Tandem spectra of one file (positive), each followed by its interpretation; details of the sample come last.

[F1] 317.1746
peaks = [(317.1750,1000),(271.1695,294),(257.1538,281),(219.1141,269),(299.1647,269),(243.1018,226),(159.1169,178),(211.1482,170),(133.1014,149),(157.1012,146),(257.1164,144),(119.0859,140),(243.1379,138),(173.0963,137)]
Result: C19H25O4+; most likely C19H24O4 as [M+H]+. No structure assigned. It comes off at 548 s.
Peaks:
  m/z 119.0859 C9H11+
  m/z 133.1014 C10H13+
  m/z 157.1012 C12H13+
  m/z 159.1169 C12H15+
  m/z 173.0963 C12H13O+
  m/z 211.1482 C16H19+
  m/z 243.1018 C15H15O3+ (C4H10O lost)
  m/z 243.1379 C16H19O2+ (C3H6O2 lost)
  m/z 257.1538 C17H21O2+ (C2H4O2 lost)
  m/z 271.1695 C18H23O2+ (CH2O2 lost)
  m/z 299.1647 C19H23O3+ (H2O lost)
  m/z 317.1750 C19H25O4+ precursor

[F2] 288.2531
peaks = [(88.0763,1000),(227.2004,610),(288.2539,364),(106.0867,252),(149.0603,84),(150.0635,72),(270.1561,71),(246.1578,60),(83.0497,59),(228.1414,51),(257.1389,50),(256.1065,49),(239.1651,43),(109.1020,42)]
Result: Tentatively Lauryl diethanolamide, CCCCCCCCCCCC(=O)N(CCO)CCO or a related isomer (C16H33NO3, [M+H]+). Likely class: Fatty Acyls. It comes off at 551 s.
Candidates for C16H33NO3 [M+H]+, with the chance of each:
  Lauryl diethanolamide, CCCCCCCCCCCC(=O)N(CCO)CCO: 0.32
  something else: 0.68
Peaks:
  m/z 83.0497 C5H7O+
  m/z 88.0763 C4H10NO+
  m/z 106.0867 C4H12NO2+
  m/z 109.1020 C8H13+
  m/z 227.2004 C14H27O2+ (C2H7NO lost)
  m/z 288.2539 C16H34NO3+ precursor

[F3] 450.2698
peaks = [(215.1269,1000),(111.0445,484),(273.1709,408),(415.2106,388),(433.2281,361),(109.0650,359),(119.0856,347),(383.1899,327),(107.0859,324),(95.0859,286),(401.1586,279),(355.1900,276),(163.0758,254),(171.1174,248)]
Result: C21H40NO9+; most likely C21H36O9 as [M+NH4]+. No structure assigned. A better scan would help confirm this. It comes off at 552 s.
Peaks:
  m/z 95.0859 C7H11+
  m/z 107.0859 C8H11+
  m/z 109.0650 C7H9O+
  m/z 111.0445 C6H7O2+
  m/z 119.0856 C9H11+
  m/z 163.0758 C10H11O2+
  m/z 171.1174 C13H15+
  m/z 273.1709 C14H25O5+

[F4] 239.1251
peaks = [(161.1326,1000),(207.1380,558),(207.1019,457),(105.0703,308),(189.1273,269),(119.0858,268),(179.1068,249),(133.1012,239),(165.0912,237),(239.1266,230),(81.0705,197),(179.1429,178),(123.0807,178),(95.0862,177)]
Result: Ion formula probably C11H20NaO4+. It comes off at 554 s.

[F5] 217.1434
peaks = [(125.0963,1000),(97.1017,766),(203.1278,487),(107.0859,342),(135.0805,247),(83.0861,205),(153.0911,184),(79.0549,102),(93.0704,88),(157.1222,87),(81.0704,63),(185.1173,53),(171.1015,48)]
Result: [M+H]+ of C11H20O4, probably Dimethyl azelate, COC(=O)CCCCCCCC(=O)OC. Likely class: Fatty Acyls. It comes off at 555 s.
Candidates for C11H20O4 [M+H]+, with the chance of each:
  Dimethyl azelate, COC(=O)CCCCCCCC(=O)OC: 0.71
  10-Methoxy-10-oxodecanoic acid, COC(=O)CCCCCCCCC(=O)O: 0.04
  something else: 0.25
Peaks:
  m/z 79.0549 C6H7+
  m/z 81.0704 C6H9+
  m/z 83.0861 C6H11+
  m/z 93.0704 C7H9+
  m/z 97.1017 C7H13+
  m/z 107.0859 C8H11+
  m/z 125.0963 C8H13O+ (C3H8O3 lost)
  m/z 135.0805 C9H11O+ (C2H10O3 lost)
  m/z 153.0911 C9H13O2+ (C2H8O2 lost)
  m/z 157.1222 C9H17O2+ from *CCCCCCCC(=O)OC
  m/z 171.1015 C9H15O3+ (C2H6O lost)
  m/z 185.1173 C10H17O3+ (CH4O lost)
  m/z 203.1278 C10H19O4+ (CH2 lost)

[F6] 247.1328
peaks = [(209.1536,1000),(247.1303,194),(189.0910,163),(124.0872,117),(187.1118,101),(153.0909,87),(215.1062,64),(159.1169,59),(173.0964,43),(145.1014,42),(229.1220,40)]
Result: Composition C15H19O3+; not identified further. Some main peaks are unassigned, so the spectrum may be mixed. It comes off at 558 s.

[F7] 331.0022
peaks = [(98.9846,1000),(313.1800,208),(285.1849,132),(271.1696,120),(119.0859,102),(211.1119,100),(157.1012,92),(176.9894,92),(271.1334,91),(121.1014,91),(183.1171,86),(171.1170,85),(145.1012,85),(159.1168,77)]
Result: Fragments with one fitting formula: 121.1014 C9H13+, 119.0859 C9H11+. It comes off at 559 s.

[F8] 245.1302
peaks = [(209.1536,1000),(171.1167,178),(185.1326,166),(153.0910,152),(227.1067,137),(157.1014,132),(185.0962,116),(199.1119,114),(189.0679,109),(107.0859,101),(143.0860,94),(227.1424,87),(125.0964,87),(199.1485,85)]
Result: Neutral losses: HCl to 209.1536, C4H8 to 189.0679. Fragments with one fitting formula: 171.1167 C13H15+, 157.1014 C12H13+, 143.0860 C11H11+, 125.0964 C8H13O+, 107.0859 C8H11+. It comes off at 560 s.

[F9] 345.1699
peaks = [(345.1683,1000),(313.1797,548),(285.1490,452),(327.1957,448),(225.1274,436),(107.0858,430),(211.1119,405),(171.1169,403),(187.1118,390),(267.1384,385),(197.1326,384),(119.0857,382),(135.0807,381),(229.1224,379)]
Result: Composition C20H25O5+; not identified further. It comes off at 561 s.
Peaks:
  m/z 107.0858 C8H11+
  m/z 119.0857 C9H11+
  m/z 135.0807 C9H11O+
  m/z 171.1169 C13H15+
  m/z 187.1118 C13H15O+
  m/z 197.1326 C15H17+
  m/z 211.1119 C15H15O+
  m/z 225.1274 C16H17O+
  m/z 229.1224 C15H17O2+
  m/z 267.1384 C18H19O2+ (C2H6O3 lost)
  m/z 285.1490 C18H21O3+ (C2H4O2 lost)
  m/z 345.1683 C20H25O5+ precursor

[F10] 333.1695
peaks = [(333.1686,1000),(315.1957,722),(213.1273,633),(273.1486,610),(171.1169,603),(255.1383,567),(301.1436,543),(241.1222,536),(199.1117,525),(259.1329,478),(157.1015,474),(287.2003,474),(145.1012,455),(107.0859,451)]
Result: Composition C19H25O5+; not identified further. It comes off at 563 s.
Peaks:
  m/z 107.0859 C8H11+
  m/z 157.1015 C12H13+
  m/z 171.1169 C13H15+
  m/z 199.1117 C14H15O+
  m/z 213.1273 C15H17O+
  m/z 241.1222 C16H17O2+ (C3H8O3 lost)
  m/z 255.1383 C17H19O2+ (C2H6O3 lost)
  m/z 259.1329 C16H19O3+ (C3H6O2 lost)
  m/z 273.1486 C17H21O3+ (C2H4O2 lost)
  m/z 301.1436 C18H21O4+ (CH4O lost)
  m/z 333.1686 C19H25O5+ precursor

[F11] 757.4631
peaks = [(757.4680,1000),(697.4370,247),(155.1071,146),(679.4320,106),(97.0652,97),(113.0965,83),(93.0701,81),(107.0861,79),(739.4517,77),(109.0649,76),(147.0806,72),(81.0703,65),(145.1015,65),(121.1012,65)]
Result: Ion formula probably C42H65N2O10+. A better scan would help confirm this. It comes off at 566 s.
Peaks:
  m/z 81.0703 C6H9+
  m/z 93.0701 C7H9+
  m/z 97.0652 C6H9O+
  m/z 107.0861 C8H11+
  m/z 109.0649 C7H9O+
  m/z 113.0965 C7H13O+
  m/z 121.1012 C9H13+
  m/z 147.0806 C10H11O+
  m/z 155.1071 C9H15O2+
  m/z 679.4320 C40H59N2O7+ (C2H6O3 lost)
  m/z 739.4517 C42H63N2O9+ (H2O lost)
  m/z 757.4680 C42H65N2O10+ precursor

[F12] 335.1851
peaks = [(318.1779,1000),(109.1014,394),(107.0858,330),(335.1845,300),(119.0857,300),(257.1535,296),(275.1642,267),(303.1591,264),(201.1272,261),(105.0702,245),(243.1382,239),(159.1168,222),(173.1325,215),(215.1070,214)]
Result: Composition C19H27O5+; not identified further. It comes off at 569 s.
Peaks:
  m/z 105.0702 C8H9+
  m/z 107.0858 C8H11+
  m/z 109.1014 C8H13+
  m/z 119.0857 C9H11+
  m/z 159.1168 C12H15+
  m/z 173.1325 C13H17+
  m/z 201.1272 C14H17O+
  m/z 215.1070 C14H15O2+
  m/z 243.1382 C16H19O2+ (C3H8O3 lost)
  m/z 257.1535 C17H21O2+ (C2H6O3 lost)
  m/z 275.1642 C17H23O3+ (C2H4O2 lost)
  m/z 303.1591 C18H23O4+ (CH4O lost)
  m/z 335.1845 C19H27O5+ precursor

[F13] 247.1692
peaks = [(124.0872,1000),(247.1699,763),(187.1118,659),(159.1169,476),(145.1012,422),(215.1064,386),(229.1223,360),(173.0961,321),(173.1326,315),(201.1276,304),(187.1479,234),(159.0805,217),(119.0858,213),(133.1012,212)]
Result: Composition C16H23O2+; not identified further. It comes off at 570 s.
Peaks:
  m/z 119.0858 C9H11+
  m/z 133.1012 C10H13+
  m/z 159.0805 C11H11O+ (C5H12O lost)
  m/z 159.1169 C12H15+ (C4H8O2 lost)
  m/z 173.0961 C12H13O+ (C4H10O lost)
  m/z 173.1326 C13H17+ (C3H6O2 lost)
  m/z 187.1118 C13H15O+ (C3H8O lost)
  m/z 187.1479 C14H19+ (C2H4O2 lost)
  m/z 201.1276 C14H17O+ (C2H6O lost)
  m/z 247.1699 C16H23O2+ precursor

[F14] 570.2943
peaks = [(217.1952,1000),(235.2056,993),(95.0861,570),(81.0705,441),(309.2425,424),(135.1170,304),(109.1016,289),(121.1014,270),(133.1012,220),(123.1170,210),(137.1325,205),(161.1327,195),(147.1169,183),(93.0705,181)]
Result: C25H48NO11S+; most likely C25H44O11S as [M+NH4]+. No structure assigned. It comes off at 570 s.
Peaks:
  m/z 81.0705 C6H9+
  m/z 93.0705 C7H9+
  m/z 95.0861 C7H11+
  m/z 109.1016 C8H13+
  m/z 121.1014 C9H13+
  m/z 123.1170 C9H15+
  m/z 133.1012 C10H13+
  m/z 135.1170 C10H15+
  m/z 137.1325 C10H17+
  m/z 147.1169 C11H15+
  m/z 161.1327 C12H17+
  m/z 217.1952 C16H25+
  m/z 235.2056 C16H27O+
  m/z 309.2425 C19H33O3+

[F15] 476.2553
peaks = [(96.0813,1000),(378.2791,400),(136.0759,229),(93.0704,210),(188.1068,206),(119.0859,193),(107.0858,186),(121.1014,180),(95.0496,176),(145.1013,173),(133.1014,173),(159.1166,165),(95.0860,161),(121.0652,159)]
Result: Neutral losses: H3PO4 to 378.2791. Fragments with one fitting formula: 159.1166 C12H15+, 136.0759 C8H10NO+, 133.1014 C10H13+, 121.1014 C9H13+, 121.0652 C8H9O+, 119.0859 C9H11+, 107.0858 C8H11+, 96.0813 C6H10N+, 95.0860 C7H11+, 95.0496 C6H7O+, 93.0704 C7H9+. Commonly read as 136.0759 (tyrosine immonium), though other structures fit. Ranked ion formulas (unconfirmed): C26H39NO5P+, score 0.24. It comes off at 571 s.

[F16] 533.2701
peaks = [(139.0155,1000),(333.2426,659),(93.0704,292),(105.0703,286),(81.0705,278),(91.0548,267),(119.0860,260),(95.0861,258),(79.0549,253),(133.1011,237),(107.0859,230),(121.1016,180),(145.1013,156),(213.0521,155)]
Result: Fragments with one fitting formula: 133.1011 C10H13+, 121.1016 C9H13+, 119.0860 C9H11+, 107.0859 C8H11+, 105.0703 C8H9+, 95.0861 C7H11+, 93.0704 C7H9+, 91.0548 C7H7+, 81.0705 C6H9+. Commonly read as 91.0548 (benzyl or tropylium), though other structures fit. It comes off at 571 s.

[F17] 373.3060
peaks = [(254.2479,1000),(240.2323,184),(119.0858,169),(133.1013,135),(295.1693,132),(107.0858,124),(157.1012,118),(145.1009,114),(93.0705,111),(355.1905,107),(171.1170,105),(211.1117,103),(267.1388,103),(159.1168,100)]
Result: Ion formula probably C20H41N2O4+. This ion alone may not settle the call. It comes off at 571 s.
Peaks:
  m/z 93.0705 C7H9+
  m/z 107.0858 C8H11+
  m/z 119.0858 C9H11+
  m/z 133.1013 C10H13+
  m/z 157.1012 C12H13+
  m/z 159.1168 C12H15+
  m/z 171.1170 C13H15+
  m/z 240.2323 C15H30NO+
  m/z 254.2479 C16H32NO+

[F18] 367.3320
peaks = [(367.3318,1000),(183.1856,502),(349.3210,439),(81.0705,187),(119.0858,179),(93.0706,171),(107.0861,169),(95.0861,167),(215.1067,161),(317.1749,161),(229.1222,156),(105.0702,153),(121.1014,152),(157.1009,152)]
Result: Composition C22H43N2O2+; not identified further. A better scan would help confirm this. It comes off at 572 s.
Peaks:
  m/z 81.0705 C6H9+
  m/z 93.0706 C7H9+
  m/z 95.0861 C7H11+
  m/z 105.0702 C8H9+
  m/z 107.0861 C8H11+
  m/z 119.0858 C9H11+
  m/z 121.1014 C9H13+
  m/z 157.1009 C12H13+
  m/z 183.1856 C11H23N2+
  m/z 349.3210 C22H41N2O+ (H2O lost)
  m/z 367.3318 C22H43N2O2+ precursor

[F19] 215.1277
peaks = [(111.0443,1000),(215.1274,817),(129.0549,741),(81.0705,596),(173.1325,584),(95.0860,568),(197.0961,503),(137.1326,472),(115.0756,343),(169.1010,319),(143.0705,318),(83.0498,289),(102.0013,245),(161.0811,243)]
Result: Ion formula probably C11H19O4+. It comes off at 573 s.
Peaks:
  m/z 81.0705 C6H9+
  m/z 83.0498 C5H7O+
  m/z 95.0860 C7H11+
  m/z 111.0443 C6H7O2+
  m/z 115.0756 C6H11O2+
  m/z 129.0549 C6H9O3+ (C5H10O lost)
  m/z 137.1326 C10H17+ (CH2O4 lost)
  m/z 143.0705 C7H11O3+ (C4H8O lost)
  m/z 161.0811 C7H13O4+ (C4H6 lost)
  m/z 215.1274 C11H19O4+ precursor

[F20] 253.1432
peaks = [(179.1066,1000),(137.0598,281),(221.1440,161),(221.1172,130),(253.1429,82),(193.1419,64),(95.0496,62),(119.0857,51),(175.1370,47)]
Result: C14H21O4+; most likely C14H20O4 as [M+H]+. No structure assigned. It comes off at 573 s.
Peaks:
  m/z 95.0496 C6H7O+
  m/z 119.0857 C9H11+
  m/z 137.0598 C8H9O2+
  m/z 179.1066 C11H15O2+ (C3H6O2 lost)
  m/z 221.1172 C13H17O3+ (CH4O lost)
  m/z 253.1429 C14H21O4+ precursor

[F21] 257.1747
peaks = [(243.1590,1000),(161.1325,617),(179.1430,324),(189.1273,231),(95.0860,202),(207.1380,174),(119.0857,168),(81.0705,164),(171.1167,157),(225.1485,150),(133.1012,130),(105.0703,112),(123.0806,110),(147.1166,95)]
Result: A weak lead: FA 13:2;O2 methyl ester, C14H24O4, [M+H]+. It comes off at 575 s.
Peaks:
  m/z 81.0705 C6H9+
  m/z 95.0860 C7H11+
  m/z 105.0703 C8H9+
  m/z 119.0857 C9H11+
  m/z 123.0806 C8H11O+
  m/z 133.1012 C10H13+
  m/z 147.1166 C11H15+
  m/z 161.1325 C12H17+ (C2H8O4 lost)
  m/z 171.1167 C13H15+ (CH10O4 lost)
  m/z 179.1430 C12H19O+ (C2H6O3 lost)
  m/z 189.1273 C13H17O+ (CH8O3 lost)
  m/z 207.1380 C13H19O2+ (CH6O2 lost)
  m/z 225.1485 C13H21O3+ (CH4O lost)
  m/z 243.1590 C13H23O4+ (CH2 lost)

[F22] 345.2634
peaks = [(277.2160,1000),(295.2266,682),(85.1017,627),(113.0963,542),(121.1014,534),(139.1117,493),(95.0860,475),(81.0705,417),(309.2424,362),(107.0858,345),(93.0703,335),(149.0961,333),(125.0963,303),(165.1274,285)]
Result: A weak lead: FA 18:1;O3 methyl ester, C19H36O5, [M+H]+. It comes off at 576 s.
Peaks:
  m/z 81.0705 C6H9+
  m/z 85.1017 C6H13+
  m/z 93.0703 C7H9+
  m/z 95.0860 C7H11+
  m/z 107.0858 C8H11+
  m/z 113.0963 C7H13O+
  m/z 121.1014 C9H13+
  m/z 125.0963 C8H13O+
  m/z 139.1117 C9H15O+
  m/z 149.0961 C10H13O+
  m/z 165.1274 C11H17O+
  m/z 277.2160 C18H29O2+ (CH8O3 lost)
  m/z 295.2266 C18H31O3+ (CH6O2 lost)
  m/z 309.2424 C19H33O3+ (2 H2O lost)

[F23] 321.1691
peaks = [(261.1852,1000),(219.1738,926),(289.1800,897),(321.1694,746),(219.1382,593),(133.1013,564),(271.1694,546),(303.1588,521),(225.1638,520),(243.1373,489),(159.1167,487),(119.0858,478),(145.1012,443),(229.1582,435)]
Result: C18H25O5+; most likely C18H24O5 as [M+H]+. No structure assigned. It comes off at 577 s.
Peaks:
  m/z 119.0858 C9H11+
  m/z 133.1013 C10H13+
  m/z 159.1167 C12H15+
  m/z 219.1382 C14H19O2+
  m/z 219.1738 C15H23O+
  m/z 225.1638 C17H21+ (CH4O5 lost)
  m/z 229.1582 C16H21O+ (C2H4O4 lost)
  m/z 303.1588 C18H23O4+ (H2O lost)
  m/z 321.1694 C18H25O5+ precursor

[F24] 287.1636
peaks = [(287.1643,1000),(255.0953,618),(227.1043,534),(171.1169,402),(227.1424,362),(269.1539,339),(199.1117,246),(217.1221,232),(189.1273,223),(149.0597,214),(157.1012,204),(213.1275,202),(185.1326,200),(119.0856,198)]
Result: Composition C18H23O3+; not identified further. It comes off at 577 s.
Peaks:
  m/z 119.0856 C9H11+
  m/z 149.0597 C9H9O2+
  m/z 157.1012 C12H13+
  m/z 171.1169 C13H15+
  m/z 185.1326 C14H17+
  m/z 189.1273 C13H17O+ (C5H6O2 lost)
  m/z 199.1117 C14H15O+ (C4H8O2 lost)
  m/z 213.1275 C15H17O+ (C3H6O2 lost)
  m/z 217.1221 C14H17O2+ (C4H6O lost)
  m/z 269.1539 C18H21O2+ (H2O lost)
  m/z 287.1643 C18H23O3+ precursor

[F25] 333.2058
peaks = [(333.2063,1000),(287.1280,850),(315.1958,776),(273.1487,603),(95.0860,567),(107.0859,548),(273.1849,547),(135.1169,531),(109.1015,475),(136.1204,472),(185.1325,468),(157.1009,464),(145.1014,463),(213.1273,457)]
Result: Composition C20H29O4+; not identified further. It comes off at 579 s.
Peaks:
  m/z 95.0860 C7H11+
  m/z 107.0859 C8H11+
  m/z 109.1015 C8H13+
  m/z 135.1169 C10H15+
  m/z 157.1009 C12H13+
  m/z 185.1325 C14H17+
  m/z 213.1273 C15H17O+
  m/z 273.1487 C17H21O3+ (C3H8O lost)
  m/z 273.1849 C18H25O2+ (C2H4O2 lost)
  m/z 315.1958 C20H27O3+ (H2O lost)
  m/z 333.2063 C20H29O4+ precursor

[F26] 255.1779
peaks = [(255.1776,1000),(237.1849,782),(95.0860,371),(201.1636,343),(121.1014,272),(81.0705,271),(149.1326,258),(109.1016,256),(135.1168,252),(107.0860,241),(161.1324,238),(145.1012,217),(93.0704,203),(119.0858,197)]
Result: Fragments with one fitting formula: 149.1326 C11H17+, 135.1168 C10H15+, 121.1014 C9H13+, 109.1016 C8H13+, 107.0860 C8H11+, 95.0860 C7H11+, 93.0704 C7H9+, 81.0705 C6H9+. It comes off at 580 s.

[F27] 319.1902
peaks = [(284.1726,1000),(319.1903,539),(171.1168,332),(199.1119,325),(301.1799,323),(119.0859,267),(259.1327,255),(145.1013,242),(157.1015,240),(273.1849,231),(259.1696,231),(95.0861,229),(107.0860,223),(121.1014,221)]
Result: Composition C19H27O4+; not identified further. It comes off at 581 s.
Peaks:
  m/z 95.0861 C7H11+
  m/z 107.0860 C8H11+
  m/z 119.0859 C9H11+
  m/z 121.1014 C9H13+
  m/z 157.1015 C12H13+
  m/z 171.1168 C13H15+
  m/z 199.1119 C14H15O+
  m/z 259.1327 C16H19O3+ (C3H8O lost)
  m/z 259.1696 C17H23O2+ (C2H4O2 lost)
  m/z 273.1849 C18H25O2+ (CH2O2 lost)
  m/z 301.1799 C19H25O3+ (H2O lost)
  m/z 319.1903 C19H27O4+ precursor

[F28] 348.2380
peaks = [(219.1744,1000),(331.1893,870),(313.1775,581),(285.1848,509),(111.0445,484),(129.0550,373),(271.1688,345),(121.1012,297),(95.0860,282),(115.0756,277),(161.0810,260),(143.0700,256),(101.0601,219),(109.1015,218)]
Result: C17H34NO6+; most likely C17H30O6 as [M+NH4]+. No structure assigned. It comes off at 581 s.
Peaks:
  m/z 95.0860 C7H11+
  m/z 101.0601 C5H9O2+
  m/z 109.1015 C8H13+
  m/z 111.0445 C6H7O2+
  m/z 115.0756 C6H11O2+
  m/z 121.1012 C9H13+
  m/z 129.0550 C6H9O3+
  m/z 143.0700 C7H11O3+
  m/z 161.0810 C7H13O4+
  m/z 219.1744 C15H23O+

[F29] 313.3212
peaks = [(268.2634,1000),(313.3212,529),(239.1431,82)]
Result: Tentatively N-[3-(dimethylamino)propyl]tetradecanamide, CCCCCCCCCCCCCC(=O)NCCCN(C)C or a related isomer (C19H40N2O, [M+H]+). Likely class: Fatty Acyls. It comes off at 583 s.
Candidates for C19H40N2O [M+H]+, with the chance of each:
  N-[3-(dimethylamino)propyl]tetradecanamide, CCCCCCCCCCCCCC(=O)NCCCN(C)C: 0.62
  something else: 0.38
Peaks:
  m/z 268.2634 C17H34NO+ (C2H7N lost)
  m/z 313.3212 C19H41N2O+ precursor

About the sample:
Source given for the study: environmental samples
Instrument: Q Exactive
Preparation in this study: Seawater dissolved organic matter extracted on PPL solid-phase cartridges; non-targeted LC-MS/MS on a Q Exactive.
Extract: PPL solid-phase extraction
Setting: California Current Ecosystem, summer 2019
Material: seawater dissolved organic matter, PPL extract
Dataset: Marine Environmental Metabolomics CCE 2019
